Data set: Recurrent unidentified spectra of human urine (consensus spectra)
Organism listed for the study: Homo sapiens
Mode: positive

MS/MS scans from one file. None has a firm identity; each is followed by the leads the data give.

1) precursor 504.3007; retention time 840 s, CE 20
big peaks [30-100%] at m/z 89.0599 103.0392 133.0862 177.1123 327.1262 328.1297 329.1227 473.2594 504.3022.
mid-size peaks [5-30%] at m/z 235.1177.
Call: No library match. Formula: undetermined. Precursor loses CH5N to 473.2594. Low-mass fragments fit 133.0862 C6H13O3+, 103.0392 C4H7O3+, 89.0599 C4H9O2+.

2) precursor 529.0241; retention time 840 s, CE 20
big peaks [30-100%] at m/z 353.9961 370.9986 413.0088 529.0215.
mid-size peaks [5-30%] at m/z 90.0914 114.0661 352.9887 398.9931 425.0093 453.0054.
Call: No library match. Formula: undetermined. Low-mass fragments fit 114.0661 C4H8N3O+, 90.0914 C4H12NO+.

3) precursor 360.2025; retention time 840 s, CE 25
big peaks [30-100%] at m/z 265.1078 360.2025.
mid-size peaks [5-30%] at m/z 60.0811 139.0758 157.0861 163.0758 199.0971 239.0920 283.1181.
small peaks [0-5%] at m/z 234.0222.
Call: Likely formula C17H29NO7 ([M+H]+, ion C17H30NO7+). Estimated probability 0.89.
Peak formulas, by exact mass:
60.0811 C3H10N+
139.0758 C8H11O2+
157.0861 C8H13O3+
163.0758 C10H11O2+
199.0971 C10H15O4+
265.1078 C14H17O5+ (loss of C3H13NO2)
283.1181 C14H19O6+ (loss of C3H11NO)
360.2025 precursor

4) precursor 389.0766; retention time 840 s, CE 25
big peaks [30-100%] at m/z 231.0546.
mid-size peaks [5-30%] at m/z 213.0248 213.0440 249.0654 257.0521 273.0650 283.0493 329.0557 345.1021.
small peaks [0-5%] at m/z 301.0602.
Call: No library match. Ranked ion formulas (unconfirmed): C13H17N4O8S+ 0.60. The first would be C13H16N4O8S as [M+H]+. If C13H17N4O8S+: assigned ions: 329.0557 C11H13N4O6S+, 301.0602 C10H13N4O5S+, 257.0521 C8H9N4O6+, 249.0654 C7H13N4O4S+. Precursor loses C6H8O6 to 213.0440.

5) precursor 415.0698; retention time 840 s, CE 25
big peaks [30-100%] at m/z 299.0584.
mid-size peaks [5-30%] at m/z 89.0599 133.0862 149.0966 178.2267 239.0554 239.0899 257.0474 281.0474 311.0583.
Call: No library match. Formula: undetermined. Low-mass fragments fit 149.0966 C10H13O+, 133.0862 C6H13O3+, 89.0599 C4H9O2+.

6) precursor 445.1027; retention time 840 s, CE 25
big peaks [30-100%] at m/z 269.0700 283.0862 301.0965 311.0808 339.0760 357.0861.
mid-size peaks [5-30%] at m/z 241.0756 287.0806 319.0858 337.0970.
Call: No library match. Ranked ion formulas (unconfirmed): C16H21N4O9S+ 0.73. The first would be C16H20N4O9S as [M+H]+. If C16H21N4O9S+: main product ions: 357.0861 C13H17N4O6S+, 337.0970 C14H17N4O4S+, 283.0862 C11H15N4O3S+, 241.0756 C9H13N4O2S+. Precursor loses C6H8O6 to 269.0700.

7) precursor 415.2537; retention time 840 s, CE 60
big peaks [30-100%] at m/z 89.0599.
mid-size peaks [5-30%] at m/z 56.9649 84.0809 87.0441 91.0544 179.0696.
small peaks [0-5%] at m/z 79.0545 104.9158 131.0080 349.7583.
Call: Tentatively Nonaethylene glycol, OCCOCCOCCOCCOCCOCCOCCOCCOCCO (C18H38O10, [M+H]+). Estimated probability 0.61.
Structure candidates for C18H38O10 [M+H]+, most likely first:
Nonaethylene glycol, OCCOCCOCCOCCOCCOCCOCCOCCOCCO (61%)
other (39%)
Peak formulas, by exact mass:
79.0545 C6H7+
87.0441 C4H7O2+
89.0599 C4H9O2+
91.0544 C7H7+
179.0696 C10H11O3+

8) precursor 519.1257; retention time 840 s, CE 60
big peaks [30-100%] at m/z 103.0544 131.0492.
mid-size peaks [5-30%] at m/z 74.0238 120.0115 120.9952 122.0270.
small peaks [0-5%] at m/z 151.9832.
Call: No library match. Ranked ion formulas (unconfirmed): C24H27N2O7S2+ 0.38. Low-mass fragments fit 103.0544 C8H7+, 74.0238 C2H4NO2+.

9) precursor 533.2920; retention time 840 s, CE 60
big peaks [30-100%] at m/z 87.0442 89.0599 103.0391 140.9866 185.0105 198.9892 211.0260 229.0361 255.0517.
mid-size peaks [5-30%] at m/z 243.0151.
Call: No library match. Formula: undetermined. Low-mass fragments fit 103.0391 C4H7O3+, 89.0599 C4H9O2+, 87.0442 C4H7O2+.

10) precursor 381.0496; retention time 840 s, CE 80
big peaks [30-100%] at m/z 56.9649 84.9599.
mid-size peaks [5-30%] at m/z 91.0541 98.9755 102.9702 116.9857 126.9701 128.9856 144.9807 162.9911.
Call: Reads as inorganic or metal-containing ion. Estimated probability 0.80.

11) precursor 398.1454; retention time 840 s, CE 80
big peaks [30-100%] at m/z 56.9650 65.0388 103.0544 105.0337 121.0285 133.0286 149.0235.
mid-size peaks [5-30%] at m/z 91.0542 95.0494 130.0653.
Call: Likely formula C18H23NO9 ([M+H]+, ion C18H24NO9+). Likely class: Organooxygen compounds. A better scan would help confirm this. Estimated probability 0.90.
Structure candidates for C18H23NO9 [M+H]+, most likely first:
CCN(CC)C(=O)c1cccc(C(=O)OC2OC(C(=O)O)C(O)C(O)C2O)c1 (in silico) (11%)
other (89%)
Peak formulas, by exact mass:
65.0388 C5H5+
91.0542 C7H7+
95.0494 C6H7O+
103.0544 C8H7+
105.0337 C7H5O+
121.0285 C7H5O2+
130.0653 C9H8N+
133.0286 C8H5O2+
149.0235 C8H5O3+

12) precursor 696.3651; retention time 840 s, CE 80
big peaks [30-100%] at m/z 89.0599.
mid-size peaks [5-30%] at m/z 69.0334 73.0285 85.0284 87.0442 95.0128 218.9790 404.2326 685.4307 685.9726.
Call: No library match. Formula: undetermined. Low-mass fragments fit 95.0128 C5H3O2+, 89.0599 C4H9O2+, 87.0442 C4H7O2+, 85.0284 C4H5O2+, 73.0285 C3H5O2+, 69.0334 C4H5O+.

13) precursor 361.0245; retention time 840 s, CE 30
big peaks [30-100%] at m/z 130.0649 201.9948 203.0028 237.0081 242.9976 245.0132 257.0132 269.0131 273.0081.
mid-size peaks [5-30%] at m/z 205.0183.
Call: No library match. Ranked ion formulas (unconfirmed): C14H9N4O6S+ 0.16. Low-mass fragments fit 130.0649 C9H8N+.

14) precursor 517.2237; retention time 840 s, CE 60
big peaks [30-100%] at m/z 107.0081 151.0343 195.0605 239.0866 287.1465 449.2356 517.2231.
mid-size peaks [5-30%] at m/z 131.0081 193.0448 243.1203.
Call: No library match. Ranked ion formulas (unconfirmed): C21H42O10PS+ 0.58. The first would be C21H41O10PS as [M+H]+. If C21H42O10PS+: assigned ions: 287.1465 C18H23OS+, 243.1203 C16H19S+.

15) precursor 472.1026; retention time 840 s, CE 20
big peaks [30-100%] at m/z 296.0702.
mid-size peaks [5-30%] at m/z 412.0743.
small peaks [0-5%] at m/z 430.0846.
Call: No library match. Ranked ion formulas (unconfirmed): C18H22N3O10S+ 0.54. The first would be C18H21N3O10S as [M+H]+. Precursor loses C6H8O6 to 296.0702.
